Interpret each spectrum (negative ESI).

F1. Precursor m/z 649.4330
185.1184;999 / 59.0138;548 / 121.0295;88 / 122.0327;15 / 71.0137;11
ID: Ranked ion formulas (unconfirmed): C37H61O9-, score 0.82. Top candidate: [M-H]- of C37H62O9. If C37H61O9-: main product ions: 185.1184 C10H17O3-, 121.0295 C7H5O2-, 59.0138 C2H3O2-. Energy setting: 27.5.

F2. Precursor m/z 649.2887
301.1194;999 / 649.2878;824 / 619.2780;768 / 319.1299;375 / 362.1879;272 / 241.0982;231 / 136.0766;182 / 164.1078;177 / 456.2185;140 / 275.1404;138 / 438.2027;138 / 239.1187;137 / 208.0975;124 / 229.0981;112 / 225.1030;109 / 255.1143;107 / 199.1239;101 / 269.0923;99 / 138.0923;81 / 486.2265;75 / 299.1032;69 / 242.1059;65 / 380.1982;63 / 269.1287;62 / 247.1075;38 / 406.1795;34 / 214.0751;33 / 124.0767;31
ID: Precursor loses CH2O to 619.2780. Small ions: 164.1078 C10H14NO-, 138.0923 C8H12NO-, 136.0766 C8H10NO-. Energy setting: 27.5.

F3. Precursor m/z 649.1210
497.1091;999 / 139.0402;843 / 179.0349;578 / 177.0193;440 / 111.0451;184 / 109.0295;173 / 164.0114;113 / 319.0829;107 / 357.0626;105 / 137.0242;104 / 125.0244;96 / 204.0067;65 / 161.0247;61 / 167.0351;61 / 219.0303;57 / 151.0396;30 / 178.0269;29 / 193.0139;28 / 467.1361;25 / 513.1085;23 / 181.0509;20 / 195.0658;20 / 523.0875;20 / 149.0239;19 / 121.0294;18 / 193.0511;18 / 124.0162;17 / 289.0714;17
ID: Ranked ion formulas (unconfirmed): C32H25O15-, score 0.72. Top candidate: [M-H]- of C32H26O15. If C32H25O15-: peaks explained: 497.1091 C25H21O11-, 357.0626 C18H13O8-, 319.0829 C16H15O7-, 219.0303 C11H7O5-, 179.0349 C9H7O4-, 177.0193 C9H5O4-, 167.0351 C8H7O4-, 161.0247 C9H5O3-, 139.0402 C7H7O3-, 137.0242 C7H5O3-, 125.0244 C6H5O3-, 111.0451 C6H7O2-, 109.0295 C6H5O2-. Energy setting: 27.5.

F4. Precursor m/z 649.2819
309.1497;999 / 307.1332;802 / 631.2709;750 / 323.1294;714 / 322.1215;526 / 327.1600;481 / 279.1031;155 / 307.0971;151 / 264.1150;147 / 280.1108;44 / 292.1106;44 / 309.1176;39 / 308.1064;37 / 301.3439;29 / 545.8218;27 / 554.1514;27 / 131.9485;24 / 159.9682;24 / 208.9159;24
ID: Precursor loses H2O to 631.2709. Energy setting: 27.5.

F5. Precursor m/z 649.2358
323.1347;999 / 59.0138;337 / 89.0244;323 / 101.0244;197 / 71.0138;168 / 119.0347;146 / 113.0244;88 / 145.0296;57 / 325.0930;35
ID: Ranked ion formulas (unconfirmed): C28H41O17-, score 0.89. If C28H41O17-: fragment formulas: 323.1347 C13H23O9-, 145.0296 C9H5O2-, 119.0347 C4H7O4-, 113.0244 C5H5O3-, 101.0244 C4H5O3-, 89.0244 C3H5O3-, 71.0138 C3H3O2-, 59.0138 C2H3O2-. Energy setting: 27.5.

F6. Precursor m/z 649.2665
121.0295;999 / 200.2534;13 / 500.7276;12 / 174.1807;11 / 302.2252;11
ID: Ranked ion formulas (unconfirmed): C36H41O11-, score 0.22. Energy setting: 27.5.

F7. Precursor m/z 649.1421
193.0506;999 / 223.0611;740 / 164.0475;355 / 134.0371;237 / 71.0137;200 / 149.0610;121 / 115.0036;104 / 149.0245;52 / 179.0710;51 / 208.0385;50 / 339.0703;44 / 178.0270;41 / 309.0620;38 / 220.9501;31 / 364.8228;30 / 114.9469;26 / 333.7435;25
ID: Tentative composition C29H29O17-. Energy setting: 27.5.
Assigned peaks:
- m/z 71.0137 C3H3O2-
- m/z 115.0036 C4H3O4-
- m/z 134.0371 C8H6O2-•
- m/z 149.0245 C8H5O3-
- m/z 149.0610 C9H9O2-
- m/z 164.0475 C9H8O3-•
- m/z 179.0710 C10H11O3-
- m/z 193.0506 C10H9O4-
- m/z 223.0611 C11H11O5-

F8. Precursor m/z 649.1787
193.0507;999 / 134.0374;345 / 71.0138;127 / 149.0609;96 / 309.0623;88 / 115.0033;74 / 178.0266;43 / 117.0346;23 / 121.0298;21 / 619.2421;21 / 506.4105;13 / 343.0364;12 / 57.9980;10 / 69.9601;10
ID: Ranked ion formulas (unconfirmed): C30H33O16-, score 0.75. Top candidate: [M-H]- of C30H34O16. If C30H33O16-: fragments: 309.0623 C14H13O8-, 193.0507 C10H9O4-, 149.0609 C9H9O2-, 115.0033 C4H3O4-, 71.0138 C3H3O2-. Energy setting: 27.5.

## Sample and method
Species named by the depositors: Taxus wallichiana var. chinensis
MS platform: Q Exactive
Data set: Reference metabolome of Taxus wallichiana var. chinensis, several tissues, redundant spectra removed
